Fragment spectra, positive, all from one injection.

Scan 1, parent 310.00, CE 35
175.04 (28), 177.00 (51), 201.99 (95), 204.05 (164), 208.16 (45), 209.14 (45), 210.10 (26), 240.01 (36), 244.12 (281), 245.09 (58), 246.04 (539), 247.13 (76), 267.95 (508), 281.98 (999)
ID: Likely inorganic or metal-containing ion. This scan alone may not settle the call. Estimated probability 0.78. RT 55.2 min.

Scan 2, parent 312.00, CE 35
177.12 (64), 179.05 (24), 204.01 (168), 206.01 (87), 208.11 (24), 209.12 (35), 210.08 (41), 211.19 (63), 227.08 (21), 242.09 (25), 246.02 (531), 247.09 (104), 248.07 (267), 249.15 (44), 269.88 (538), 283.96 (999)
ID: Likely inorganic or metal-containing ion. This scan alone may not settle the call. Estimated probability 0.78. RT 55.2 min.

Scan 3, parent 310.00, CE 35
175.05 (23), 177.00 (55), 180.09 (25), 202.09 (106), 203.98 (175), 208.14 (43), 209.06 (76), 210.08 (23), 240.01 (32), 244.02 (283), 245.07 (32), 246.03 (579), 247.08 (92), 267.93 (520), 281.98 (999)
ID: Likely inorganic or metal-containing ion. This scan alone may not settle the call. Estimated probability 0.78. RT 55.2 min.

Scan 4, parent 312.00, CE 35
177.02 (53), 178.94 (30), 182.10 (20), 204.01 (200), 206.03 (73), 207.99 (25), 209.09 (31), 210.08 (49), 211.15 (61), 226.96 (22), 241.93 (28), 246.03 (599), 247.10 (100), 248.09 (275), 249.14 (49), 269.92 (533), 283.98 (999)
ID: Likely inorganic or metal-containing ion. This scan alone may not settle the call. Estimated probability 0.78. RT 55.2 min.

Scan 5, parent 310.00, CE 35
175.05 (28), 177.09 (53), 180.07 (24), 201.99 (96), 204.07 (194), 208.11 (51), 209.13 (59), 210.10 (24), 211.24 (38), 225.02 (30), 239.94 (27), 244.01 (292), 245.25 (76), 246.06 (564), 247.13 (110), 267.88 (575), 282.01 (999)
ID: Likely inorganic or metal-containing ion. This scan alone may not settle the call. Estimated probability 0.78. RT 55.2 min.

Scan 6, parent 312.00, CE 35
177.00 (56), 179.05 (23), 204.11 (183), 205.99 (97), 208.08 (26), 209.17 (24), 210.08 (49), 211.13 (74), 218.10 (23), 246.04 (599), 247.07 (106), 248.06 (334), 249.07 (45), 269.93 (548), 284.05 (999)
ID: Likely inorganic or metal-containing ion. This scan alone may not settle the call. Estimated probability 0.78. RT 55.2 min.

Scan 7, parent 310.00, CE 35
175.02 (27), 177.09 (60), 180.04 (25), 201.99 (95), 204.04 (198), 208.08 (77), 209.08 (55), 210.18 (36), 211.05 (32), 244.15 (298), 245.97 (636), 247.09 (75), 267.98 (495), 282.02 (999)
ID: Likely inorganic or metal-containing ion. This scan alone may not settle the call. Estimated probability 0.78. RT 55.2 min.

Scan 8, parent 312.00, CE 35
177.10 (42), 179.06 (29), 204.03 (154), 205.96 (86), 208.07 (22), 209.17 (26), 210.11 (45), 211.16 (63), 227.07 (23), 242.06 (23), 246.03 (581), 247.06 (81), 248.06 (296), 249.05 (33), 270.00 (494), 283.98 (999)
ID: Likely inorganic or metal-containing ion. This scan alone may not settle the call. Estimated probability 0.78. RT 55.3 min.

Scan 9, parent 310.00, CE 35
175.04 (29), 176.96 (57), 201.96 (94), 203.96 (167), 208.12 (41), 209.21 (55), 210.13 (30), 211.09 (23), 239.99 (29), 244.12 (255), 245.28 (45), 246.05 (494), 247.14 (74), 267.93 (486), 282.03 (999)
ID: Likely inorganic or metal-containing ion. This scan alone may not settle the call. Estimated probability 0.78. RT 55.3 min.

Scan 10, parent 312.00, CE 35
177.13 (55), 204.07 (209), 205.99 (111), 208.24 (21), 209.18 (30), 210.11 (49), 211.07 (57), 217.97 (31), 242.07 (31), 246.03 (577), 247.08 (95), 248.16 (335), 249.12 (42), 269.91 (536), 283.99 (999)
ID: Likely inorganic or metal-containing ion. This scan alone may not settle the call. Estimated probability 0.78. RT 55.3 min.

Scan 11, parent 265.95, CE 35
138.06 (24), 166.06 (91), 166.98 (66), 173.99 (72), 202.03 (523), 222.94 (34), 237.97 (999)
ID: Likely inorganic or metal-containing ion. This scan alone may not settle the call. Estimated probability 0.78. RT 55.3 min.

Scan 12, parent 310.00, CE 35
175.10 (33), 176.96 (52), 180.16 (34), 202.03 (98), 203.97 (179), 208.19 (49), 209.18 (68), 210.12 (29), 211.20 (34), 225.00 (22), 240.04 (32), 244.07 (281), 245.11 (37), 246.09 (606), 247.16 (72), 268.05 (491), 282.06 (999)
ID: Likely inorganic or metal-containing ion. This scan alone may not settle the call. Estimated probability 0.78. RT 55.3 min.

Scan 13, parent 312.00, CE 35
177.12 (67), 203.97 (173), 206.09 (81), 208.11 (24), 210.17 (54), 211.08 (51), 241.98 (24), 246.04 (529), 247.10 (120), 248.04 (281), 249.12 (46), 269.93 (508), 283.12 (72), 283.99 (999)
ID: Likely inorganic or metal-containing ion. This scan alone may not settle the call. Estimated probability 0.78. RT 55.3 min.

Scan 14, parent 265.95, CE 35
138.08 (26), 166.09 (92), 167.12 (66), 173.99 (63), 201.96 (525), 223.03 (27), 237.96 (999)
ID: Likely inorganic or metal-containing ion. This scan alone may not settle the call. Estimated probability 0.78. RT 55.3 min.

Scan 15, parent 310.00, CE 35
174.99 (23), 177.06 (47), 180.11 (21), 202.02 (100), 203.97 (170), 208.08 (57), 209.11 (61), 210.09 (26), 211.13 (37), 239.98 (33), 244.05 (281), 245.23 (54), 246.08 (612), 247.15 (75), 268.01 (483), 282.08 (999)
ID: Likely inorganic or metal-containing ion. This scan alone may not settle the call. Estimated probability 0.78. RT 55.3 min.

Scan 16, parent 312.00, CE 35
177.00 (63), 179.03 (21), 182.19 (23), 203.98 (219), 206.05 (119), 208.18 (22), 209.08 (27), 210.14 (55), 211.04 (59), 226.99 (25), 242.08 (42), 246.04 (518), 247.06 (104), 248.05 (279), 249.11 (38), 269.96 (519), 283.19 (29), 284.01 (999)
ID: Likely inorganic or metal-containing ion. This scan alone may not settle the call. Estimated probability 0.78. RT 55.3 min.

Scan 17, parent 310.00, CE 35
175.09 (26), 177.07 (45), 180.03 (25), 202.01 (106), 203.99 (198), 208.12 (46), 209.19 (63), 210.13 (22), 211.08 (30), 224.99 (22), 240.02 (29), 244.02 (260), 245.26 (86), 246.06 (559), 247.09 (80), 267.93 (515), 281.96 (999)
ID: Likely inorganic or metal-containing ion. This scan alone may not settle the call. Estimated probability 0.78. RT 55.3 min.

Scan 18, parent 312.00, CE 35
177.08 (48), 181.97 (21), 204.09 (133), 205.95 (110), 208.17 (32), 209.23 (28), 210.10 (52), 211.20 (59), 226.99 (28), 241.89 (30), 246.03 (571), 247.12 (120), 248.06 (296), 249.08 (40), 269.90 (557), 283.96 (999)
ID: Likely inorganic or metal-containing ion. This scan alone may not settle the call. Estimated probability 0.78. RT 55.4 min.

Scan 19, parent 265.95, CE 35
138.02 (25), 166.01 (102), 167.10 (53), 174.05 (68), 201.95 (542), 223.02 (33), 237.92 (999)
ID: Likely inorganic or metal-containing ion. This scan alone may not settle the call. Estimated probability 0.78. RT 55.4 min.

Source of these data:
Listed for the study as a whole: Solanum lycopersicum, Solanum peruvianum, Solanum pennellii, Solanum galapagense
Instrument: LTQ-FT (Thermo Fisher Scientific)
This injection: organism: Solanum lycopersicum; cultivar: Furikoma; tissue: fruit
Study: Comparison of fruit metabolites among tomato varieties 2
